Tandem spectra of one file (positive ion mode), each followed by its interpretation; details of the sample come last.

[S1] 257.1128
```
69.0338:1
82.0652:5 <C5H8N+>
97.0284:2 <C5H5O2+>
108.0443:21 <C6H6NO+>
125.0709:34 <C6H9N2O+>
126.0797:2
149.0233:6 <C8H5O3+>
240.0866:40 <C11H14NO5+ loss of NH3>
241.0899:2
257.1130:100 <C11H17N2O5+ precursor>
```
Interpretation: [M+H]+ of C11H16N2O5; best candidate, uncertain: 1-(beta-Ribofuranosyl)-1,4-dihydronicotinamide, NC(=O)C1=CN(C2OC(CO)C(O)C2O)C=CC1. RT = 0.4 min.
Structure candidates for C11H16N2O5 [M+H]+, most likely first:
- 1-(beta-Ribofuranosyl)-1,4-dihydronicotinamide, NC(=O)C1=CN(C2OC(CO)C(O)C2O)C=CC1 (58%)
- NC(=O)C1=CN(C2(O)COC(CO)C2O)C=CC1 (3%)
- other (39%)

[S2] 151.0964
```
82.0139:3
89.0597:100 <C4H9O2+ loss of C2H6O2>
90.0631:2
100.0243:6
107.0703:2
110.0087:3
128.0192:12
```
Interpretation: [M+H]+ of C6H14O4; best candidate, uncertain: Triethylene glycol, OCCOCCOCCO. Class: Organooxygen compounds. RT = 0.4 min.
Structure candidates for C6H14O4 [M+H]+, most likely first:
- Triethylene glycol, OCCOCCOCCO (59%)
- other (41%)

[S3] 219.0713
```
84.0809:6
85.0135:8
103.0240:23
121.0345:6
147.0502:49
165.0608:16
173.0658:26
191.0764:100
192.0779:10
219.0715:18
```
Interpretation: Losses from the precursor: CO to 191.0764, CH2O2 to 173.0658. No formula scored well. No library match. RT = 0.4 min

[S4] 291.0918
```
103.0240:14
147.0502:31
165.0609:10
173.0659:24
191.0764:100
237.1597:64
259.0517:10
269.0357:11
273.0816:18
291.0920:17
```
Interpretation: Losses from the precursor: H2O to 273.0816. No formula scored well. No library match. RT = 0.4 min

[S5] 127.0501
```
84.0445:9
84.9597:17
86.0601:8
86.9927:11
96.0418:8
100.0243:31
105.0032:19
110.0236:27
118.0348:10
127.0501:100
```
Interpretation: [M+H]+ of C5H6N2O2, probably Thymine, Cc1cnc(O)nc1O. RT = 0.4 min

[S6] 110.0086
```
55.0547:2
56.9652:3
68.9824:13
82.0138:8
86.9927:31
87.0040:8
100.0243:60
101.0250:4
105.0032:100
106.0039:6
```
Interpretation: Likely magnesium adduct ion: MgC3H4NO2+. RT = 0.4 min

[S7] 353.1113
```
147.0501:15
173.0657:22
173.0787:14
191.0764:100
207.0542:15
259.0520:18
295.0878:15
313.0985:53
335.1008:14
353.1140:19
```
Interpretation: Losses from the precursor: H2O to 335.1008, C6H10O4 to 207.0542. No formula scored well. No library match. RT = 0.4 min

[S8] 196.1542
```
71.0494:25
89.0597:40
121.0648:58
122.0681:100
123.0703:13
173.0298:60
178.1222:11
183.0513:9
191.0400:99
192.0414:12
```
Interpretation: The ion is C8H22NO4+. This scan alone may not settle the call. Much of the strong signal is not assigned to this ion. RT = 0.4 min

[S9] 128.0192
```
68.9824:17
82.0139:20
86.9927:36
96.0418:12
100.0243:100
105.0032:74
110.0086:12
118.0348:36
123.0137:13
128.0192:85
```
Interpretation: Likely magnesium adduct ion: MgC3H6NO3+. RT = 0.4 min

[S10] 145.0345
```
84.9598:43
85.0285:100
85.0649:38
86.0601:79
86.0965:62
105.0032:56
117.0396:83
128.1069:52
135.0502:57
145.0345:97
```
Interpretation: Losses from the precursor: CO to 117.0396. No formula scored well. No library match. RT = 0.4 min

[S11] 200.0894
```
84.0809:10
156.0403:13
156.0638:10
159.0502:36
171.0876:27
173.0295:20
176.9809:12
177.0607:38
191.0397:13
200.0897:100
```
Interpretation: Tentative composition C7H15NNaO4+. This ion alone may not settle the call. RT = 0.5 min

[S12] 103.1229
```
56.9652:4
60.0812:2
69.0701:6
71.0293:12
72.0281:2
80.0344:4
86.0964:100 <C5H12N+ loss of NH3>
87.0996:3
100.0242:4
```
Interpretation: [M+H]+ of C5H14N2, probably Cadaverine, NCCCCCN. This scan alone may not settle the call. RT = 0.5 min.
Structure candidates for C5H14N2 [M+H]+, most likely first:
- Cadaverine, NCCCCCN (85%)
- other (15%)

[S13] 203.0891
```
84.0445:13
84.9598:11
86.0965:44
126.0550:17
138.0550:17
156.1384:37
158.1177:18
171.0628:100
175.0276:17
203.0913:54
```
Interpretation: Losses from the precursor: CH4O to 171.0628. Small ions: 126.0550 C6H8NO2+, 84.0445 C4H6NO+. No formula scored well. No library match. RT = 0.5 min

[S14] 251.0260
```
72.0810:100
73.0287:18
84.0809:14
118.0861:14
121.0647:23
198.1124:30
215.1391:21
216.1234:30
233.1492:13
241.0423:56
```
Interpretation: Small ions: 73.0287 C3H5O2+. No formula scored well. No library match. RT = 0.5 min

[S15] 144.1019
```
84.0809:45 <C5H10N+ loss of C2H4O2>
84.9598:100
85.0285:21 <C4H5O2+ loss of C3H9N>
85.0649:74 <C5H9O+ loss of C2H5NO>
102.0913:49 <C5H12NO+ loss of C2H2O>
102.9702:18
105.0033:19
117.0396:35
135.0502:27
144.1019:18 <C7H14NO2+ precursor>
```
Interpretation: The ion is C7H14NO2+. RT = 0.5 min

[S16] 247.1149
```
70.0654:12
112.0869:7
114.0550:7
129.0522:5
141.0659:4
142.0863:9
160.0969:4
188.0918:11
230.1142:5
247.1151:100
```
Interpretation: Small ions: 142.0863 C7H12NO2+, 141.0659 C6H9N2O2+, 114.0550 C5H8NO2+, 112.0869 C5H10N3+, 70.0654 C4H8N+. No formula scored well. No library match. RT = 0.5 min

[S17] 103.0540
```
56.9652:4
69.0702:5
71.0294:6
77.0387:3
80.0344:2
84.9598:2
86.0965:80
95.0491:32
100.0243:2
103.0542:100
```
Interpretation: No formula scored well. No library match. RT = 0.5 min

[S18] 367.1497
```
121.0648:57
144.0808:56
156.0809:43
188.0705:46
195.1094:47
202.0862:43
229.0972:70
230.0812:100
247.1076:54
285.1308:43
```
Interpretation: Ranked ion formulas (unconfirmed): C17H23N2O7+, score 0.90. If right, neutral C17H22N2O7, [M+H]+. Under C17H23N2O7+: fragment formulas: 247.1076 C13H15N2O3+, 230.0812 C13H12NO3+, 229.0972 C13H13N2O2+, 202.0862 C12H12NO2+, 188.0705 C11H10NO2+, 156.0809 C11H10N+, 144.0808 C10H10N+, 121.0648 C8H9O+. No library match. RT = 0.5 min

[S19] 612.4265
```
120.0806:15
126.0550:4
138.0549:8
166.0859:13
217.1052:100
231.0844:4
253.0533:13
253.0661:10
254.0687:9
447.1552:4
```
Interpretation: Small ions: 138.0549 C7H8NO2+, 120.0806 C8H10N+. No formula scored well. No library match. RT = 0.5 min

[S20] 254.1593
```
62.9821:10
87.0442:24 <C4H7O2+>
89.0597:10 <C4H9O2+>
103.0390:23 <C4H7O3+>
110.0714:9
121.0648:100 <C8H9O+>
163.0965:52 <C7H15O4+ loss of C3H9NO2>
191.0916:18 <C8H15O5+ loss of C2H9NO>
209.1021:51 <C8H17O6+ loss of C2H7N>
217.0923:8
```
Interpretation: Tentative composition C10H24NO6+. RT = 0.5 min

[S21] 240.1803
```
89.0598:62 <C4H9O2+>
103.0390:4 <C4H7O3+>
107.0703:5 <C4H11O3+ (piece *OCCOCCO)>
133.0859:32
151.0966:5 <C6H15O4+ (piece *OCCOCCOCCO)>
177.1122:7 <C8H17O4+ loss of C2H9NO>
195.1227:100 <C8H19O5+ loss of C2H7N>
196.1259:4
```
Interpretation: [M+NH4]+ of C10H22O5, probably 3,6,9,12-Tetraoxatetradecan-1-ol, CCOCCOCCOCCOCCO. Class: Organooxygen compounds. RT = 0.5 min.
Structure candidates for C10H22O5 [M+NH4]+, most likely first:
- 3,6,9,12-Tetraoxatetradecan-1-ol, CCOCCOCCOCCOCCO (73%)
- other (27%)

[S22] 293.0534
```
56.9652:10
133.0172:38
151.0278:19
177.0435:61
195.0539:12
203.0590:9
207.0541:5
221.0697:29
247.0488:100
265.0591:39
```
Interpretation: Likely calcium adduct ion: CaC9H17O8+. RT = 0.5 min

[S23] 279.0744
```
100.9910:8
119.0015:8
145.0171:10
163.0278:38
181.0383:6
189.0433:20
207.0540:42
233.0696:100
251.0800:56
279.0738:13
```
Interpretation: Reads as metal adduct ion. RT = 0.6 min

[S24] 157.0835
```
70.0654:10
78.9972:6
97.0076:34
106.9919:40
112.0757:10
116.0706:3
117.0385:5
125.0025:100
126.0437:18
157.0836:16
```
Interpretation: Small ions: 112.0757 C6H10NO+. No formula scored well. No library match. RT = 0.6 min

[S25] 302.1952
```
84.0810:3
85.0649:6 <C5H9O+>
116.0705:3
123.1170:4 <C9H15+>
145.0495:19 <C6H9O4+ (piece *CCOC(=O)CCC(=O)O)>
162.0762:24 <C6H12NO4+>
200.0230:3
202.1073:83 <C9H16NO4+>
203.1108:4
302.1956:100 <C15H28NO5+ precursor>
```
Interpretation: [M+H]+ of C15H27NO5, probably CC1(C)CC(O)CC(C)(C)N1CCOC(=O)CCC(=O)O. RT = 0.6 min.
Structure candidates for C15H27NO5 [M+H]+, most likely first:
- CC1(C)CC(O)CC(C)(C)N1CCOC(=O)CCC(=O)O (72%)
- other (28%)

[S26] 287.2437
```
100.0756:100 <C5H10NO+ (piece *CCCNC(C)=O)>
121.0647:5 <C8H9O+>
157.0836:10
171.1492:94 <C9H19N2O+ (piece *CCCCNCCCNC(C)=O)>
172.1528:4
176.0067:5
241.0358:10
268.1438:3
269.2331:4 <C14H29N4O+ loss of H2O>
287.2434:22 <C14H31N4O2+ precursor>
```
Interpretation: [M+H]+ of C14H30N4O2, probably N1,N12-Diacetylspermine, CC(=O)NCCCNCCCCNCCCNC(C)=O. Class: Carboximidic acids and derivatives. RT = 0.6 min.
Structure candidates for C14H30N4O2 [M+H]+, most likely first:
- N1,N12-Diacetylspermine, CC(=O)NCCCNCCCCNCCCNC(C)=O (71%)
- other (29%)

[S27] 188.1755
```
72.0811:53 <C4H10N+>
86.0965:100 <C5H12N+>
88.0393:47
100.0757:46 <C5H10NO+ loss of C4H12N2>
114.0913:22 <C6H12NO+ loss of C3H10N2>
132.1019:62
142.1226:12 <C8H16NO+ loss of CH6N2>
143.1179:60 <C7H15N2O+ loss of C2H7N>
171.1492:55 <C9H19N2O+ loss of NH3>
188.1757:66 <C9H22N3O+ precursor>
```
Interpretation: Ion C9H22N3O+, likely [M+H]+ of C9H21N3O; structure open. RT = 0.6 min.
Structure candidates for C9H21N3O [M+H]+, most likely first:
- N1-Acetylspermidine, CC(=O)NCCCNCCCCN (8%)
- N8-Acetylspermidine, CC(=O)NCCCCNCCCN (4%)
- other (88%)

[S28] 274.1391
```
72.0810:47 <C4H10N+>
86.0965:39 <C5H12N+>
114.0913:100 <C6H12NO+>
142.0862:30 <C7H12NO2+>
157.1336:32 <C8H17N2O+>
190.0974:45 <C10H12N3O+ loss of CH8O4>
232.9280:27
234.9517:28
238.1185:68 <C11H16N3O3+ loss of 2 H2O>
251.0256:31
```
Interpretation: Tentative composition C11H20N3O5+. RT = 0.6 min

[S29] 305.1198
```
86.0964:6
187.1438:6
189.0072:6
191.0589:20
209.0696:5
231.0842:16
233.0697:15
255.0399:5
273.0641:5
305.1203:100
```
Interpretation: Small ions: 86.0964 C5H12N+. No formula scored well. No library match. RT = 0.6 min

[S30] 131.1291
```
56.9652:15
60.0560:42
72.0810:100 <C4H10N+ (piece *CCCCN)>
72.9373:11
86.0965:59
97.0076:14
113.9636:12
114.1025:34 <C5H12N3+ loss of NH3>
122.0192:14
131.1290:18 <C5H15N4+ precursor>
```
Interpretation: [M+H]+ of C5H14N4, probably Agmatine, N=C(N)NCCCCN. RT = 0.6 min.
Structure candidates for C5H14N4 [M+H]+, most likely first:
- Agmatine, N=C(N)NCCCCN (73%)
- 2-(3-aminobutyl)guanidine, CC(N)CCN=C(N)N (3%)
- other (24%)

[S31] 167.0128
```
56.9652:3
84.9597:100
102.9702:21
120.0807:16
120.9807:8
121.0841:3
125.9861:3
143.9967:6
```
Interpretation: Likely calcium adduct ion: CaC5H7N2O2+. RT = 0.6 min

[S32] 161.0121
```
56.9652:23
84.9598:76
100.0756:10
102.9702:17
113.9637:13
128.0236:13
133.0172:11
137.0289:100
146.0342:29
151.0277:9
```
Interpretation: Likely calcium adduct ion: CaC4H9O4+. This scan alone may not settle the call. RT = 0.6 min

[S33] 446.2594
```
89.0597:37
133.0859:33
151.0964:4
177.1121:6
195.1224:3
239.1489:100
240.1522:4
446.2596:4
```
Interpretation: Ranked ion formulas (unconfirmed): C18H40NO11+, score 0.57. If right, neutral C18H36O11, [M+NH4]+. Under C18H40NO11+: fragments: 239.1489 C10H23O6+, 177.1121 C8H17O4+, 89.0597 C4H9O2+. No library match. RT = 0.6 min

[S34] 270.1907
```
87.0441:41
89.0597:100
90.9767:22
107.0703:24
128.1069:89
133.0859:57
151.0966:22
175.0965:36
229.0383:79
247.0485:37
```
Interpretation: Tentative composition C12H24N5O2+. This scan alone may not settle the call. RT = 0.6 min

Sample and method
Sample origin: Homo sapiens
Instrument: Q Exactive
Study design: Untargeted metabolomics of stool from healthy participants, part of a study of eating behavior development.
Extract: ethanol-water (9:1)
Material: stool
Method: C18 RP-UHPLC, Q Exactive, positive mode
Clinical group: healthy
Dataset: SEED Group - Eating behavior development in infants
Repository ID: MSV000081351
